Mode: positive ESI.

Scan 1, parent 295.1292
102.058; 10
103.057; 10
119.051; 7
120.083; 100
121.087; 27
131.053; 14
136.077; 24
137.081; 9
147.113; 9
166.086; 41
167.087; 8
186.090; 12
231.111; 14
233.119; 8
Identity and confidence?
Composition C14H19N2O5+; not identified further. Much of the strong signal is not assigned to this ion. Retention 66 s.

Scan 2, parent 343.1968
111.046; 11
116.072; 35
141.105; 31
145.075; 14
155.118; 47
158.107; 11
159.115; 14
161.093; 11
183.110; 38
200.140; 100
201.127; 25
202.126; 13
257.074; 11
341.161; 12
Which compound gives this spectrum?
Low-mass fragments fit 161.093 C6H13N2O3+. No formula scored well. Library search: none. Retention 82 s.

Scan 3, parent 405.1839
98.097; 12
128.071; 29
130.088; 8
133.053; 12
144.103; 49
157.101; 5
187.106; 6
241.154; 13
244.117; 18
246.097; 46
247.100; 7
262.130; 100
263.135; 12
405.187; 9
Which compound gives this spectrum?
Low-mass fragments fit 157.101 C12H13+, 144.103 C7H14NO2+, 98.097 C6H12N+. No formula scored well. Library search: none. Retention 93 s.

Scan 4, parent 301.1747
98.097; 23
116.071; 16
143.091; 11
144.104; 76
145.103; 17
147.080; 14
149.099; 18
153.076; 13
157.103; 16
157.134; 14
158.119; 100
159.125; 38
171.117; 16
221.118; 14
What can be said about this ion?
Losses from the precursor: C8H13NO5 to 98.097. Low-mass fragments fit 158.119 C8H16NO2+, 157.103 C12H13+, 145.103 C11H13+, 144.104 C7H14NO2+, 116.071 C5H10NO2+, 98.097 C6H12N+. No formula scored well. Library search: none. Retention 132 s.

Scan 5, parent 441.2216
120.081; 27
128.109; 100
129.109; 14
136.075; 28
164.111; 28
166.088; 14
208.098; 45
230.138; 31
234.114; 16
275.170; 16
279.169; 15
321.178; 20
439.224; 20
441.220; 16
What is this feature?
Low-mass fragments fit 120.081 C8H10N+. No formula scored well. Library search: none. Retention 206 s.

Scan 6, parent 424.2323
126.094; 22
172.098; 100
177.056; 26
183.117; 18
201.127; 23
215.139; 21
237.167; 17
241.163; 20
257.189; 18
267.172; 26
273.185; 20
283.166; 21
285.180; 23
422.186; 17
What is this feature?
Ion formula probably C22H34NO7+. Retention 213 s.

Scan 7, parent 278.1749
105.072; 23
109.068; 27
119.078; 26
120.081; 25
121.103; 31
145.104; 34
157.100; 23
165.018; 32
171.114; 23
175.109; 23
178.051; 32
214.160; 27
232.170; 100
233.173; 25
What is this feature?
Ion C16H24NO3+, likely [M+H]+ of C16H23NO3; structure open. Much of the strong signal is not assigned to this ion. Retention 221 s.

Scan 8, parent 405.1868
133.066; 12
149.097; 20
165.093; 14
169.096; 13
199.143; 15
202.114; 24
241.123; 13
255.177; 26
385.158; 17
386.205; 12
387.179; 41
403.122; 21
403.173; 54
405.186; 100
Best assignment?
Losses from the precursor: H2O to 387.179. Low-mass fragments fit 149.097 C10H13O+. No formula scored well. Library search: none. Retention 221 s.

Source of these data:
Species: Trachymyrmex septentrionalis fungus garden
Instrument: maXis
Material: fungus garden
Treatment: untreated (dry)
Extract: dichloromethane:methanol 2:1
Time: day 2
Title: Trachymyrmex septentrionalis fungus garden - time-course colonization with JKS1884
